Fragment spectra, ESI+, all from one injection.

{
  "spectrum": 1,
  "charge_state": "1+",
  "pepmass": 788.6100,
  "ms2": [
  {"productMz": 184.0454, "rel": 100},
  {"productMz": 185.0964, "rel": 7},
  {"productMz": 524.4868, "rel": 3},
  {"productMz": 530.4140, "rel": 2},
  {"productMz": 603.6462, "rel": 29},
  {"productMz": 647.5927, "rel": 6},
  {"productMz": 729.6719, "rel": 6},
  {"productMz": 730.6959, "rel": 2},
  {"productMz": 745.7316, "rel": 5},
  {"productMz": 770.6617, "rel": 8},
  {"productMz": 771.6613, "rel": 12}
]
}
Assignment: Tentative composition C44H87NO8P+. This scan alone may not settle the call. tR 5178 s.

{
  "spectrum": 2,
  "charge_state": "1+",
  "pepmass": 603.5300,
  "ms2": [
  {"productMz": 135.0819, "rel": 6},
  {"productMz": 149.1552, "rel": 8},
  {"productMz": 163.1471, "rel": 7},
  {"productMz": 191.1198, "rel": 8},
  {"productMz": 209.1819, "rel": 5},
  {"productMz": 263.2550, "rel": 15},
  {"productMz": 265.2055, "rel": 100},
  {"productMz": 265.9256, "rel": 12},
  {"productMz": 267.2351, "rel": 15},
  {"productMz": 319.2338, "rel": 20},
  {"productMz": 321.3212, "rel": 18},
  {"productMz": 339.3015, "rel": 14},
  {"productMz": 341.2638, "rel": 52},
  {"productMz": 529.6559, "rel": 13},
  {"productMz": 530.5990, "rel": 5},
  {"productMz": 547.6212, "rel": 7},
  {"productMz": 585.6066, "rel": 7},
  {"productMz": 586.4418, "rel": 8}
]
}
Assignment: Ion formula C39H71O4+; adduct and structure open. This scan alone may not settle the call. Some main peaks are unassigned, so the spectrum may be mixed. tR 5189 s.

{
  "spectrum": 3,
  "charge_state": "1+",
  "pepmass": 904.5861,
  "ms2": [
  {"productMz": 429.3759, "rel": 4},
  {"productMz": 576.5339, "rel": 7, "ion": "C37H70NO3+"},
  {"productMz": 577.6691, "rel": 6},
  {"productMz": 585.8962, "rel": 4},
  {"productMz": 603.5933, "rel": 56},
  {"productMz": 604.5837, "rel": 16},
  {"productMz": 605.5401, "rel": 100},
  {"productMz": 631.6216, "rel": 26},
  {"productMz": 633.7214, "rel": 7},
  {"productMz": 723.2792, "rel": 8},
  {"productMz": 768.6298, "rel": 17, "ion": "C45H86NO8+"},
  {"productMz": 773.7007, "rel": 4},
  {"productMz": 782.7451, "rel": 4},
  {"productMz": 787.6613, "rel": 6},
  {"productMz": 819.5483, "rel": 49},
  {"productMz": 821.7471, "rel": 4},
  {"productMz": 822.7660, "rel": 4},
  {"productMz": 887.6909, "rel": 56}
]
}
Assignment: Tentative composition C47H87NO13P+. tR 5194 s.

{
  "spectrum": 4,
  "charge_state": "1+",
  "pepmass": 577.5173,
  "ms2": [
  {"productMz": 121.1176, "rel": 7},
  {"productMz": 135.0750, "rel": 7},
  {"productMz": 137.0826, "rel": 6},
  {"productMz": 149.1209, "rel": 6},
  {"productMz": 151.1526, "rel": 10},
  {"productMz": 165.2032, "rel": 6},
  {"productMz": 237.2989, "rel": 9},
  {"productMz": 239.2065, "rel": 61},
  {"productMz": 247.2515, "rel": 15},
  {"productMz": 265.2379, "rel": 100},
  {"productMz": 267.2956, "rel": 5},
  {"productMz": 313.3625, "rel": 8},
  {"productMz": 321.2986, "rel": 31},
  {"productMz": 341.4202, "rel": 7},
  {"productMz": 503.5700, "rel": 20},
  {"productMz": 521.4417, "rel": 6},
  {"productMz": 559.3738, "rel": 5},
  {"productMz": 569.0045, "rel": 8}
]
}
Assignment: Ion formula C37H69O4+; adduct and structure open. This scan alone may not settle the call. tR 5209 s.

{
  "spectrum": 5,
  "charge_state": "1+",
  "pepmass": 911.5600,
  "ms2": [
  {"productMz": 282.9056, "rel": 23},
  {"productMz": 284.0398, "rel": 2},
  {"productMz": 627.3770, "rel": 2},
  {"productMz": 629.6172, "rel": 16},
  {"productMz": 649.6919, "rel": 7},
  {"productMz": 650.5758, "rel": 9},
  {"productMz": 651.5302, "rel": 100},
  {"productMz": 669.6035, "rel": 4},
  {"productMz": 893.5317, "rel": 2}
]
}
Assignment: C49H84O13P+; most likely C49H83O13P as [M+H]+. No structure assigned. Class: Glycerophospholipids. tR 5213 s.

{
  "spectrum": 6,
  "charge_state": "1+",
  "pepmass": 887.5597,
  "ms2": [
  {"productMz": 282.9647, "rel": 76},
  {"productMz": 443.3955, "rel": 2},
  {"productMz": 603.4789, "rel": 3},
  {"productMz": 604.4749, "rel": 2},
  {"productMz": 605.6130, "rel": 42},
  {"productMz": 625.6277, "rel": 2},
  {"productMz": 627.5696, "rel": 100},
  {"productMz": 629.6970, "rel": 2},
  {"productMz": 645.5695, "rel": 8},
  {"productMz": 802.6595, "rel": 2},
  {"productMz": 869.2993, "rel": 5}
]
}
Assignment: Tentative composition C47H84O13P+. This scan alone may not settle the call. tR 5218 s.

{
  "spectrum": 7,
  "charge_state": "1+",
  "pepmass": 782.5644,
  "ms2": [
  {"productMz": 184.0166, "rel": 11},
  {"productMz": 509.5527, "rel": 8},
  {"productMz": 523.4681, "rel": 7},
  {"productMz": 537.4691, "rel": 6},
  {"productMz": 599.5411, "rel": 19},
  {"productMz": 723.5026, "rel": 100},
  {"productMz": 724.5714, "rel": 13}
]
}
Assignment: Tentative composition C42H82NNaO8P+. This scan alone may not settle the call. Some main peaks are unassigned, so the spectrum may be mixed. tR 5224 s.

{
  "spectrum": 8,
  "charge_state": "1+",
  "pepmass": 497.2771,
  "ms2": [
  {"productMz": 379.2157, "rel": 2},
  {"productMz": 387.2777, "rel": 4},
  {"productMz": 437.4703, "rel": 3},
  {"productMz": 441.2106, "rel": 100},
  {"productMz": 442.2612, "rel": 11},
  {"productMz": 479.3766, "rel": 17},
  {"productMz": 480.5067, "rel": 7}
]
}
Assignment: Ion formula C28H43NaO4P+; adduct and structure open. Another ion of the same compound would help confirm this. Some main peaks are unassigned, so the spectrum may be mixed. tR 5235 s.

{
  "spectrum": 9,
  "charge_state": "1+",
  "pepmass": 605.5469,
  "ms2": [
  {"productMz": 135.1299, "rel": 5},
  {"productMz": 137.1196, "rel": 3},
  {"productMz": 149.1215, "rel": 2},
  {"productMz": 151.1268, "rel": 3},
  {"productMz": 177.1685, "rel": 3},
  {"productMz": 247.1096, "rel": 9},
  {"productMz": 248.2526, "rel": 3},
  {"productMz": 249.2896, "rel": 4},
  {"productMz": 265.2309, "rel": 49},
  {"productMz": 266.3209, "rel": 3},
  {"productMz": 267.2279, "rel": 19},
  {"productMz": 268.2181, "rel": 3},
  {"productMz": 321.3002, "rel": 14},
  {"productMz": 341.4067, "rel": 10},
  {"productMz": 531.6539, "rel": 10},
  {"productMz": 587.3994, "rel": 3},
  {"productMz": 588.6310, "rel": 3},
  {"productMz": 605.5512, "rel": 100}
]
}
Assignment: Ion formula C39H73O4+; adduct and structure open. This scan alone may not settle the call. Some main peaks are unassigned, so the spectrum may be mixed. tR 5238 s.

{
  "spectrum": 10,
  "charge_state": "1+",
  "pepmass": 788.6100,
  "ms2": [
  {"productMz": 184.0380, "rel": 100, "ion": "C11H6NO2+"},
  {"productMz": 185.1013, "rel": 4},
  {"productMz": 347.3967, "rel": 2},
  {"productMz": 603.7055, "rel": 32},
  {"productMz": 605.5767, "rel": 3},
  {"productMz": 647.6384, "rel": 8},
  {"productMz": 648.5215, "rel": 6},
  {"productMz": 649.4872, "rel": 3},
  {"productMz": 652.3443, "rel": 2},
  {"productMz": 729.6715, "rel": 11},
  {"productMz": 745.5114, "rel": 5},
  {"productMz": 759.1705, "rel": 2},
  {"productMz": 770.6948, "rel": 4},
  {"productMz": 771.6382, "rel": 4},
  {"productMz": 777.6671, "rel": 3}
]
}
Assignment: Tentative composition C44H87NO8P+. This scan alone may not settle the call. tR 5244 s.

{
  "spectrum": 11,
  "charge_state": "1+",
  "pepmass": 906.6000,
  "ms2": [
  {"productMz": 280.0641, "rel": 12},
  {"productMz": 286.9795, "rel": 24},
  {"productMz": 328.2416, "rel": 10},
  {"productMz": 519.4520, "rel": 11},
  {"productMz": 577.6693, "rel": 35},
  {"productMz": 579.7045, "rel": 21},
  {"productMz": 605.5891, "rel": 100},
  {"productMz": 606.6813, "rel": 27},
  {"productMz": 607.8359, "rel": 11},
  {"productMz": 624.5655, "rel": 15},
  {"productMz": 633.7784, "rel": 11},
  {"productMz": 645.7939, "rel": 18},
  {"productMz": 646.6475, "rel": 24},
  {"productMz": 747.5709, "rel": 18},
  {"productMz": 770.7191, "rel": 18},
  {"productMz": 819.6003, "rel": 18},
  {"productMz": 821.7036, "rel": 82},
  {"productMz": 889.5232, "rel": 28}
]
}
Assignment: Tentative composition C47H89NO13P+. Another ion of the same compound would help confirm this. tR 5246 s.

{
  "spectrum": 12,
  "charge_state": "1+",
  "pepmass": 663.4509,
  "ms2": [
  {"productMz": 439.2014, "rel": 19, "ion": "C26H32O4P+"},
  {"productMz": 495.2631, "rel": 100, "ion": "C30H40O4P+"},
  {"productMz": 551.3257, "rel": 47, "ion": "C34H48O4P+"},
  {"productMz": 607.3889, "rel": 14, "ion": "C38H56O4P+ (C4H8 lost)"}
]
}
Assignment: Likely Tris(2,4-di-tert-butylphenyl)phosphate, CC(C)(C)c1ccc(OP(=O)(Oc2ccc(C(C)(C)C)cc2C(C)(C)C)Oc2ccc(C(C)(C)C)cc2C(C)(C)C)c(C(C)(C)C)c1 or a close isomer (C42H63O4P, [M+H]+). Class: Organic phosphoric acids and derivatives. tR 5247 s.
Chance of each structure for C42H63O4P [M+H]+: 43% Tris(2,4-di-tert-butylphenyl)phosphate, CC(C)(C)c1ccc(OP(=O)(Oc2ccc(C(C)(C)C)cc2C(C)(C)C)Oc2ccc(C(C)(C)C)cc2C(C)(C)C)c(C(C)(C)C)c1 | 4% tris(3,5-ditert-butylphenyl) phosphate, CC(C)(C)c1cc(OP(=O)(Oc2cc(C(C)(C)C)cc(C(C)(C)C)c2)Oc2cc(C(C)(C)C)cc(C(C)(C)C)c2)cc(C(C)(C)C)c1 | 53% not listed

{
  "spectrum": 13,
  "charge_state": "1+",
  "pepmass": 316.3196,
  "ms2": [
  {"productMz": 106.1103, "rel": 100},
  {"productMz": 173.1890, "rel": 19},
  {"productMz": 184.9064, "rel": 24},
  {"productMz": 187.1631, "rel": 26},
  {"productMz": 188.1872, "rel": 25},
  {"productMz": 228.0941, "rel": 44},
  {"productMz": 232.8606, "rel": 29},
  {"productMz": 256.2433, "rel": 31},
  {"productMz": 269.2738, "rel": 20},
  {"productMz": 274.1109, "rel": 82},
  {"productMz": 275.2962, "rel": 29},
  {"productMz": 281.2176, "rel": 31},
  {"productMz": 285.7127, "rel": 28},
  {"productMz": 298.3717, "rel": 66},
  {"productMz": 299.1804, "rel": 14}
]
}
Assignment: Tentative composition C19H42NO2+. tR 5254 s.

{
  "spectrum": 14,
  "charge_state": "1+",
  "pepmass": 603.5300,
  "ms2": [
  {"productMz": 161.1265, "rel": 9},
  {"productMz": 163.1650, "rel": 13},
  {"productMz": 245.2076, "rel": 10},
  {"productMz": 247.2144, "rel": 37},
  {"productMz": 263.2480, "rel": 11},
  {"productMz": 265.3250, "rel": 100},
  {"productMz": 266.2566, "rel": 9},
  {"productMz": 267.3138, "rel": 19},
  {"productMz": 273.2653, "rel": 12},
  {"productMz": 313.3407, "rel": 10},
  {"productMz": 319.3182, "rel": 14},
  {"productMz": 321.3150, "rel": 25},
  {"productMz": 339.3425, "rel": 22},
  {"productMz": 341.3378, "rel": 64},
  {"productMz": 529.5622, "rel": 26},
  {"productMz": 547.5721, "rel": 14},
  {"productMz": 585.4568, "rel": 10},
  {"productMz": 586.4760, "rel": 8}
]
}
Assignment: Ion formula C39H71O4+; adduct and structure open. This scan alone may not settle the call. Some main peaks are unassigned, so the spectrum may be mixed. tR 5255 s.

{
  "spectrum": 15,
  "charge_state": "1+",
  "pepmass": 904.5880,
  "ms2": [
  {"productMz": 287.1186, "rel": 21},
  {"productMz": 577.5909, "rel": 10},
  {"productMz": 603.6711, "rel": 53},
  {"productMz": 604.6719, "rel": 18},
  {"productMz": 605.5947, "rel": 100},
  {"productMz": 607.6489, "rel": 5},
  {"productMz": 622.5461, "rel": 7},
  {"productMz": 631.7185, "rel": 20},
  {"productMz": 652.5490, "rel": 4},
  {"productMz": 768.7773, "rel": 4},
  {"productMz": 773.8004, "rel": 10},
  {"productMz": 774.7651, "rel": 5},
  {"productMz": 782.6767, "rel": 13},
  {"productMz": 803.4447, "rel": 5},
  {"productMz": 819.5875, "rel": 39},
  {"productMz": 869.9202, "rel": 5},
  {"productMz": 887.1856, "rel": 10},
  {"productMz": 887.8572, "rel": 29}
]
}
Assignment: Tentative composition C47H87NO13P+. This scan alone may not settle the call. tR 5260 s.

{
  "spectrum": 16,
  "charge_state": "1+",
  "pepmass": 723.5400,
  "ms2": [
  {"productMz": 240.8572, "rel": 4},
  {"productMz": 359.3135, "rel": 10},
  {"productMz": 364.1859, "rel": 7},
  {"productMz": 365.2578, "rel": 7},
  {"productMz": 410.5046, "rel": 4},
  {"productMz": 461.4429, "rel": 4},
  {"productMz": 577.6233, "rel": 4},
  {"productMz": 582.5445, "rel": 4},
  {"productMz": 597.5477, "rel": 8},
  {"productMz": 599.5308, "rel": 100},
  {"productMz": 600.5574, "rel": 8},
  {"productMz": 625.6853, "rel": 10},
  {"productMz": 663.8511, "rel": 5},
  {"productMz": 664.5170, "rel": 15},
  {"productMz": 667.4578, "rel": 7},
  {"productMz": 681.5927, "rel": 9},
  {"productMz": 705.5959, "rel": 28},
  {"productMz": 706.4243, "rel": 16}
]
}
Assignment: Tentative formulas, best first: C41H76N2O6P+, score 0.11. tR 5261 s.

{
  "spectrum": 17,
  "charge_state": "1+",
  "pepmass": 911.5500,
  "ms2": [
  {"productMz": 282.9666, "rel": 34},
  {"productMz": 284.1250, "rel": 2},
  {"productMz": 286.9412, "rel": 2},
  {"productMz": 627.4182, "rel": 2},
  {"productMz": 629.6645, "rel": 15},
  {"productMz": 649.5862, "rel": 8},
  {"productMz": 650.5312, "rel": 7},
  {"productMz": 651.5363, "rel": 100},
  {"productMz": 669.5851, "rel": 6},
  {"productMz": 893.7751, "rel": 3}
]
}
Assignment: A weak lead: PI 38:4, C47H83O13P, [M+Na]+. What was isolated is the M+2 isotope of that ion. tR 5279 s.

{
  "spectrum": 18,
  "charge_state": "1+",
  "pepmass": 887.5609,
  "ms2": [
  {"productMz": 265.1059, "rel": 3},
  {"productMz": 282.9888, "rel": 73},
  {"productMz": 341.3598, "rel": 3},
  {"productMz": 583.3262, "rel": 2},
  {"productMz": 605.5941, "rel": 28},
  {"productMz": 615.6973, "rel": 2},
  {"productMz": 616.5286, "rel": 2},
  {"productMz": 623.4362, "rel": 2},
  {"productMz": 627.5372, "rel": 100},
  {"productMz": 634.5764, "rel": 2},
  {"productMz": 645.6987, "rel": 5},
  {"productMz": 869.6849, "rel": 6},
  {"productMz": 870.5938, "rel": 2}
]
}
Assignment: Tentative composition C47H84O13P+. This scan alone may not settle the call. tR 5282 s.

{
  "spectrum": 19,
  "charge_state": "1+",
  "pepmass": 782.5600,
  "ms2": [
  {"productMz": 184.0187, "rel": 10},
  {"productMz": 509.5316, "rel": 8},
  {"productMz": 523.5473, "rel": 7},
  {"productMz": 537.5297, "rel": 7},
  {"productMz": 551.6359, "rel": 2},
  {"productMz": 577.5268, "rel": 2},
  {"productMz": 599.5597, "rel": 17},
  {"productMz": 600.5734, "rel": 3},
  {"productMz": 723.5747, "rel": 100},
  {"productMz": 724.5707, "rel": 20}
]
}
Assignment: Ion formula C42H82NNaO8P+; adduct and structure open. This scan alone may not settle the call. tR 5300 s.

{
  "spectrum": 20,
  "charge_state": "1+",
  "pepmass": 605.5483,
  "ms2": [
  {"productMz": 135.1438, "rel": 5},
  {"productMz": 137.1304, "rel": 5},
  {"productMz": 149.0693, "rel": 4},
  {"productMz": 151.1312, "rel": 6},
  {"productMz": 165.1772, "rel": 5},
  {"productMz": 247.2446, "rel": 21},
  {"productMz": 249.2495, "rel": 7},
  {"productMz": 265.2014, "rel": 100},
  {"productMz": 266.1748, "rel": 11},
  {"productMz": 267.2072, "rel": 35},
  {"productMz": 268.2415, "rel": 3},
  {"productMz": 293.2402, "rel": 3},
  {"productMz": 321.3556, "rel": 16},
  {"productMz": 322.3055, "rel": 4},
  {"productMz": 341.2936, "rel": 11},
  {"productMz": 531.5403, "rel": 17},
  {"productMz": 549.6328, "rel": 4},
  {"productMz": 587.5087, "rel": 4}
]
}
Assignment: Tentative composition C39H73O4+. Some main peaks are unassigned, so the spectrum may be mixed. tR 5304 s.

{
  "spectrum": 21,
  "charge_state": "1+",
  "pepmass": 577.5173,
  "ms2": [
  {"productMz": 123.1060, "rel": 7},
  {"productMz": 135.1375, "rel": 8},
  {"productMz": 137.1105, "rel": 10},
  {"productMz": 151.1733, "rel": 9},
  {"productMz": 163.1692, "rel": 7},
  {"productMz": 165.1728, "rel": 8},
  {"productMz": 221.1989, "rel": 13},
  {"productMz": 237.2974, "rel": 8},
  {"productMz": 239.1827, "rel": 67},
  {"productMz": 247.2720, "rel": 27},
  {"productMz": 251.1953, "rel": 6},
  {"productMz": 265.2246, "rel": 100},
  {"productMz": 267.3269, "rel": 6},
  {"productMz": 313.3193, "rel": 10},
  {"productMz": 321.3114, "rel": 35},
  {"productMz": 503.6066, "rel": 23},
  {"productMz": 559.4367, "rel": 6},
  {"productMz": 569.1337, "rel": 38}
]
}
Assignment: Ion formula C37H69O4+; adduct and structure open. This scan alone may not settle the call. Some main peaks are unassigned, so the spectrum may be mixed. tR 5305 s.

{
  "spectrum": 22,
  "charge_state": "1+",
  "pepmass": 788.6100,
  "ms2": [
  {"productMz": 184.0482, "rel": 100},
  {"productMz": 185.0026, "rel": 5},
  {"productMz": 186.0907, "rel": 3},
  {"productMz": 295.2109, "rel": 3},
  {"productMz": 517.4709, "rel": 2},
  {"productMz": 524.4807, "rel": 2},
  {"productMz": 603.6448, "rel": 37},
  {"productMz": 607.5499, "rel": 2},
  {"productMz": 647.5000, "rel": 5, "ion": "C36H72O7P+"},
  {"productMz": 648.6297, "rel": 2},
  {"productMz": 729.5075, "rel": 9},
  {"productMz": 730.5875, "rel": 8},
  {"productMz": 745.5852, "rel": 10},
  {"productMz": 752.9355, "rel": 2},
  {"productMz": 770.6365, "rel": 5},
  {"productMz": 771.5438, "rel": 6}
]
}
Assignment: Tentative composition C44H87NO8P+. This scan alone may not settle the call. tR 5310 s.

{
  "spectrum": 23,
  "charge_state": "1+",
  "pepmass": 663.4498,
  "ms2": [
  {"productMz": 327.0739, "rel": 3},
  {"productMz": 383.1389, "rel": 19, "ion": "C22H24O4P+"},
  {"productMz": 439.2015, "rel": 64, "ion": "C26H32O4P+"},
  {"productMz": 495.2635, "rel": 100, "ion": "C30H40O4P+"},
  {"productMz": 551.3256, "rel": 17, "ion": "C34H48O4P+"}
]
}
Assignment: Likely Tris(2,4-di-tert-butylphenyl)phosphate, CC(C)(C)c1ccc(OP(=O)(Oc2ccc(C(C)(C)C)cc2C(C)(C)C)Oc2ccc(C(C)(C)C)cc2C(C)(C)C)c(C(C)(C)C)c1 or a close isomer (C42H63O4P, [M+H]+). tR 5316 s.
Chance of each structure for C42H63O4P [M+H]+: 43% Tris(2,4-di-tert-butylphenyl)phosphate, CC(C)(C)c1ccc(OP(=O)(Oc2ccc(C(C)(C)C)cc2C(C)(C)C)Oc2ccc(C(C)(C)C)cc2C(C)(C)C)c(C(C)(C)C)c1 | 3% tris(3,5-ditert-butylphenyl) phosphate, CC(C)(C)c1cc(OP(=O)(Oc2cc(C(C)(C)C)cc(C(C)(C)C)c2)Oc2cc(C(C)(C)C)cc(C(C)(C)C)c2)cc(C(C)(C)C)c1 | 54% not listed

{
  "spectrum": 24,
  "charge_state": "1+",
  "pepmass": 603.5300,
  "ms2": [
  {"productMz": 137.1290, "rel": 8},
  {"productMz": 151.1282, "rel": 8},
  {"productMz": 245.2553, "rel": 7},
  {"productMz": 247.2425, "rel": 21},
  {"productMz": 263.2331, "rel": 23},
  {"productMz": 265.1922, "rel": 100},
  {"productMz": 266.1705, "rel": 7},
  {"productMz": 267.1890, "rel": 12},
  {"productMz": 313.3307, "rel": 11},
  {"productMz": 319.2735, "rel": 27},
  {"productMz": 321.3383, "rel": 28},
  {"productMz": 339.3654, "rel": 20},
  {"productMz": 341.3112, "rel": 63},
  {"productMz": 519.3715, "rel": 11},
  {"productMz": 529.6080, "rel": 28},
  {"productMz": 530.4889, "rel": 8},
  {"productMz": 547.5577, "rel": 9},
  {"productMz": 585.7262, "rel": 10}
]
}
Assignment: Tentative composition C39H71O4+. This scan alone may not settle the call. Some main peaks are unassigned, so the spectrum may be mixed. tR 5321 s.

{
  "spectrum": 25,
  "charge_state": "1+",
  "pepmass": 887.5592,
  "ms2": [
  {"productMz": 282.9449, "rel": 76, "ion": "C4H5NaO11P+"},
  {"productMz": 283.7384, "rel": 4},
  {"productMz": 341.3590, "rel": 2},
  {"productMz": 343.3072, "rel": 3},
  {"productMz": 603.4160, "rel": 3},
  {"productMz": 605.6401, "rel": 30},
  {"productMz": 627.4918, "rel": 100},
  {"productMz": 628.2269, "rel": 7},
  {"productMz": 802.6701, "rel": 2},
  {"productMz": 855.4608, "rel": 3},
  {"productMz": 869.6000, "rel": 5},
  {"productMz": 870.8035, "rel": 2}
]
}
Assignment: A weak lead: PI 36:1, C45H85O13P, [M+Na]+. This scan alone may not settle the call. tR 5347 s.

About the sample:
Organism or sample type: Homo sapiens
Mass spectrometer: LTQ Orbitrap Velos
Preparation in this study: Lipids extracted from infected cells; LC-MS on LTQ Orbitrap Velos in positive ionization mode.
This injection: treatment: icSARS-CoV infection; time: 0 h post-infection; dose: MOI 5; material: cells; method: lipidomics, positive ionization, LTQ Orbitrap Velos; strain: 2B4
Study: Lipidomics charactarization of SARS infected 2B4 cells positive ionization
Keywords: proteomics
